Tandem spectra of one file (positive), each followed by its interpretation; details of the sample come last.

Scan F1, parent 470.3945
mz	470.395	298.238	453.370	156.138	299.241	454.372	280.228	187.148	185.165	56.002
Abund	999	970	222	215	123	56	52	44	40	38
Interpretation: Best ion formula, uncertain: C26H52N3O4+. RT = 272 s.
Annotated peaks: 156.138 = C9H18NO+; 185.165 = C10H21N2O+; 187.148 = C14H19+; 280.228 = C17H30NO2+; 298.238 = C17H32NO3+; 470.395 = C26H52N3O4+ (precursor)

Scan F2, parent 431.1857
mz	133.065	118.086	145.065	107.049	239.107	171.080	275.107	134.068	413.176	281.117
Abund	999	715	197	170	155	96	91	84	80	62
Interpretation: The ion is C27H27O5+. This scan alone may not settle the call. RT = 247 s.
Annotated peaks: 107.049 = C7H7O+; 133.065 = C9H9O+; 145.065 = C10H9O+; 171.080 = C12H11O+; 239.107 = C16H15O2+; 275.107 = C19H15O2+; 281.117 = C18H17O3+; 413.176 = C27H25O4+ (H2O lost)

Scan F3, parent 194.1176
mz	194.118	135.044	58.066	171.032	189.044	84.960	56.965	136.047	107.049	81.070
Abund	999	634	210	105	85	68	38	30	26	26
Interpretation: Tentatively (4-carboxyphenyl)methyl-trimethylazanium, C[N+](C)(C)Cc1ccc(C(=O)O)cc1 (C11H16NO2, [M]+). RT = 249 s.
Annotated peaks: 58.066 = C3H8N+; 81.070 = C6H9+; 107.049 = C7H7O+ (C4H9NO lost); 135.044 = C8H7O2+ (C3H9N lost); 194.118 = C11H16NO2+ (precursor)
Chance of each structure for C11H16NO2 [M]+: 0.54 (4-carboxyphenyl)methyl-trimethylazanium, C[N+](C)(C)Cc1ccc(C(=O)O)cc1; 0.06 (3-carboxyphenyl)methyl-trimethylazanium, C[N+](C)(C)Cc1cccc(C(=O)O)c1; 0.40 something else

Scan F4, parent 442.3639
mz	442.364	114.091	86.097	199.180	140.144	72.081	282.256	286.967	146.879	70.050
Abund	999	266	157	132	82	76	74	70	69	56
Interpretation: C24H48N3O4+; most likely C24H47N3O4 as [M+H]+. No structure assigned. This scan alone may not settle the call. RT = 238 s.
Annotated peaks: 72.081 = C4H10N+; 86.097 = C5H12N+; 114.091 = C6H12NO+; 140.144 = C9H18N+; 199.180 = C11H23N2O+; 442.364 = C24H48N3O4+ (precursor)
Chance of each structure for C24H47N3O4 [M+H]+: 0.13 CC(=O)NCCCCNCCCCNC(=O)CCCCCCCCCCCCC(=O)O (in silico); 0.87 something else

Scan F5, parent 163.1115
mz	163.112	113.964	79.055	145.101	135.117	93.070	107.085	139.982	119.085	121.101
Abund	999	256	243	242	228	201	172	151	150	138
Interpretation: The ion is C11H15O+. RT = 247 s.
Annotated peaks: 79.055 = C6H7+ (C5H8O lost); 93.070 = C7H9+ (C4H6O lost); 107.085 = C8H11+ (C3H4O lost); 119.085 = C9H11+ (C2H4O lost); 121.101 = C9H13+ (C2H2O lost); 135.117 = C10H15+ (CO lost); 145.101 = C11H13+ (H2O lost); 163.112 = C11H15O+ (precursor)

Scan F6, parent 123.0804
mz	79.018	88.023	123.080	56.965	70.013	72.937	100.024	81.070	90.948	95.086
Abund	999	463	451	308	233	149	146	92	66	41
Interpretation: C8H11O+; most likely C8H10O as [M+H]+. No structure assigned. RT = 274 s

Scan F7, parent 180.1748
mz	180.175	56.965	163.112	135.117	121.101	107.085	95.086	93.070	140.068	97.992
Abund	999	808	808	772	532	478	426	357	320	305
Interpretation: The ion is C12H22N+. Possibly formed in the source. Much of the strong signal is not assigned to this ion. RT = 260 s

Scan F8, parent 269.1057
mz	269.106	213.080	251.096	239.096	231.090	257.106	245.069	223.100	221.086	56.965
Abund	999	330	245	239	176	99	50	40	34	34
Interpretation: Likely metal adduct ion. RT = 271 s

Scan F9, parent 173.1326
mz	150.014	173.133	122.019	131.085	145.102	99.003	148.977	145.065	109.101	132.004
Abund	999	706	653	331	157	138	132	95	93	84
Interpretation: The ion is C13H17+. Much of the strong signal is not assigned to this ion. RT = 226 s

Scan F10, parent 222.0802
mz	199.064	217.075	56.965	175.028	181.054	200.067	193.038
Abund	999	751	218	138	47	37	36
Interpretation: Probably not a sample metabolite as such: calcium adduct ion, CaC10H16NO2+. RT = 271 s

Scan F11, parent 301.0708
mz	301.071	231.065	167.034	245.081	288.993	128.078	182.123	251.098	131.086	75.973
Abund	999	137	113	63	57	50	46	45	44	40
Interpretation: The ion is C16H13O6+. RT = 268 s

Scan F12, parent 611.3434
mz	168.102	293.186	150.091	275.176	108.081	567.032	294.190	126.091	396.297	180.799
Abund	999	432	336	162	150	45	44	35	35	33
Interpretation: C33H47N4O7+; most likely C33H46N4O7 as [M+H]+. No structure assigned. Likely class: Tetrapyrroles and derivatives. This scan alone may not settle the call. RT = 271 s.
Annotated peaks: 108.081 = C7H10N+; 150.091 = C9H12NO+; 168.102 = C9H14NO2+; 275.176 = C16H23N2O2+; 293.186 = C16H25N2O3+

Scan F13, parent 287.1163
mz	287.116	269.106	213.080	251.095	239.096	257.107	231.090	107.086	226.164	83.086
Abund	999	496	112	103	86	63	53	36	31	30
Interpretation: Likely metal adduct ion. RT = 270 s

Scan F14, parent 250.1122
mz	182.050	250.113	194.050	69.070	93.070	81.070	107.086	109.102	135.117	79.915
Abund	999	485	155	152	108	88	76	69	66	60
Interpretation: Tentatively N-(3-methylbut-2-enyl)-2-methylsulfanyl-7H-purin-6-amine, CSc1nc(NCC=C(C)C)c2[nH]cnc2n1 (C11H15N5S, [M+H]+). RT = 251 s.
Annotated peaks: 69.070 = C5H9+; 81.070 = C6H9+; 93.070 = C7H9+; 107.086 = C8H11+; 109.102 = C8H13+; 182.050 = C6H8N5S+ (C5H8 lost); 194.050 = C7H8N5S+ (C4H8 lost); 250.113 = C11H16N5S+ (precursor)
Chance of each structure for C11H15N5S [M+H]+: 0.58 N-(3-methylbut-2-enyl)-2-methylsulfanyl-7H-purin-6-amine, CSc1nc(NCC=C(C)C)c2[nH]cnc2n1; 0.42 something else

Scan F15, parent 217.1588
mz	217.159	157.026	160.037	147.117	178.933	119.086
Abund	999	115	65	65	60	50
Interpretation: C15H21O+; most likely C15H20O as [M+H]+. No structure assigned. RT = 277 s

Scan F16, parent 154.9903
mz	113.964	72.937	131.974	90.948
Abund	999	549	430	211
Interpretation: Likely inorganic or metal-containing ion. RT = 260 s

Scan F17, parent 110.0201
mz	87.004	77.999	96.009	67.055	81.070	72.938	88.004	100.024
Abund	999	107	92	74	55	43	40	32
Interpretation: No confident match or formula. RT = 237 s

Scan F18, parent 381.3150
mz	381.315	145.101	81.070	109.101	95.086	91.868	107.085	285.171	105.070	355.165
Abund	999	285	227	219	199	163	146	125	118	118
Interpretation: Best ion formula, uncertain: C27H41O+. RT = 264 s.
Annotated peaks: 81.070 = C6H9+; 95.086 = C7H11+; 105.070 = C8H9+; 107.085 = C8H11+; 109.101 = C8H13+; 145.101 = C11H13+; 381.315 = C27H41O+ (precursor)
Chance of each structure for C27H44O3 [M+H-2H2O]+: 0.30 Calcitriol, C=C1C(=CC=C2CCCC3(C)C2CCC3C(C)CCCC(C)(C)O)CC(O)CC1O; 0.17 Secalciferol, C=C1CCC(O)CC1=CC=C1CCCC2(C)C1CCC2C(C)CCC(O)C(C)(C)O; 0.11 Tacalcitol, C=C1C(=CC=C2CCCC3(C)C2CCC3C(C)CCC(O)C(C)C)CC(O)CC1O; 0.42 something else

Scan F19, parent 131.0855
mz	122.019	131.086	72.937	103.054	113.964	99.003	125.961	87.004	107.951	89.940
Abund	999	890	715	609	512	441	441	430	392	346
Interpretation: Best ion formula, uncertain: C10H11+. Much of the strong signal is not assigned to this ion. RT = 223 s

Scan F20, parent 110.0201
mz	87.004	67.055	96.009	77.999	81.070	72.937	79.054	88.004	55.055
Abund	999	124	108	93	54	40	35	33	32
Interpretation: No annotation. RT = 268 s

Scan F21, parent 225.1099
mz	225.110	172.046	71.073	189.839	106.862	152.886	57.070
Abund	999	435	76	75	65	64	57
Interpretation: Best ion formula, uncertain: C10H18NaO4+. This ion alone may not settle the call. RT = 244 s

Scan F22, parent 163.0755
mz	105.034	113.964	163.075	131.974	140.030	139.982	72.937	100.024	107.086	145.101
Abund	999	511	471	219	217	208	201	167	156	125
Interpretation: The ion is C10H11O2+. RT = 254 s

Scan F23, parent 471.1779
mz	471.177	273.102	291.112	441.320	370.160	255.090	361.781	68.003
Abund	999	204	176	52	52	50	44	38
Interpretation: The ion is C27H28NaO6+. This ion alone may not settle the call. RT = 247 s

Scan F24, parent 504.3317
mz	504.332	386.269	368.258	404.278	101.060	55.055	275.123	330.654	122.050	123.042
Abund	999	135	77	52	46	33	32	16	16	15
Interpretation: C29H46NO6+; most likely C29H45NO6 as [M+H]+. No structure assigned. RT = 271 s.
Annotated peaks: 55.055 = C4H7+; 101.060 = C5H9O2+; 368.258 = C24H34NO2+; 386.269 = C24H36NO3+; 504.332 = C29H46NO6+ (precursor)

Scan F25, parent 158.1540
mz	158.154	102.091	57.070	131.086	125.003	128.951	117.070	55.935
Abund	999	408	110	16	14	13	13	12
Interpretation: C9H20NO+; most likely C9H19NO as [M+H]+. No structure assigned. This scan alone may not settle the call. RT = 274 s.
Annotated peaks: 57.070 = C4H9+; 102.091 = C5H12NO+ (C4H8 lost); 158.154 = C9H20NO+ (precursor)
Chance of each structure for C9H19NO [M+H]+: 0.04 3-methyl-N-(2-methylpropyl)butanamide, CC(C)CNC(=O)CC(C)C; 0.04 N,N-dibutylformamide, CCCCN(C=O)CCCC; 0.04 N-(2-methylpropyl)pentanamide, CCCCC(=O)NCC(C)C; 0.88 something else

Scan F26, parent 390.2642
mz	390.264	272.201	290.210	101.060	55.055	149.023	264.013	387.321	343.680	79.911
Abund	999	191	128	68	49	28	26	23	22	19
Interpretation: The ion is C23H36NO4+. This scan alone may not settle the call. RT = 251 s.
Annotated peaks: 55.055 = C4H7+; 101.060 = C5H9O2+; 149.023 = C8H5O3+; 272.201 = C18H26NO+; 390.264 = C23H36NO4+ (precursor)

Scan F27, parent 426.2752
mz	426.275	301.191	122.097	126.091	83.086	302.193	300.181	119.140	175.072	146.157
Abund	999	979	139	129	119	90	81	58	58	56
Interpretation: Best ion formula, uncertain: C25H36N3O3+. RT = 249 s.
Annotated peaks: 83.086 = C6H11+; 122.097 = C8H12N+; 126.091 = C7H12NO+; 301.191 = C18H25N2O2+; 426.275 = C25H36N3O3+ (precursor)

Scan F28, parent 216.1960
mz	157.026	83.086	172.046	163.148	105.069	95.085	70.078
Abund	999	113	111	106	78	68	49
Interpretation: Best ion formula, uncertain: C12H26NO2+. The call may need more than this one scan. Much of the strong signal is not assigned to this ion. RT = 242 s

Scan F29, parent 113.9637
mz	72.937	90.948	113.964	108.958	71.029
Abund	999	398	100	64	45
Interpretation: Probably not a sample metabolite as such: iron adduct ion, FeC2H4NO+. RT = 259 s

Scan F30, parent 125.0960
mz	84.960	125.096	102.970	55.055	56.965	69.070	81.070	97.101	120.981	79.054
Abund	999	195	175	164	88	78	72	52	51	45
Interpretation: C8H13O+; most likely C8H12O as [M+H]+. No structure assigned. Much of the strong signal is not assigned to this ion. RT = 272 s

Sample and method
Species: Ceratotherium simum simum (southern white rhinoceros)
Instrument: Q Exactive
Preparation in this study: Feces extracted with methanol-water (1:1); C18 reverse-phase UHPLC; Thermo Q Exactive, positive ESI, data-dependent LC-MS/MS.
Setting: zoo
Method: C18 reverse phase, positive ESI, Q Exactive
Extract: methanol-water (1:1)
Sex: female
Material: feces
Latitude and longitude as deposited: 32.88 N, 117.23 W
Health: healthy
Study: SD Zoo - Rhino fecal samples 2019
MassIVE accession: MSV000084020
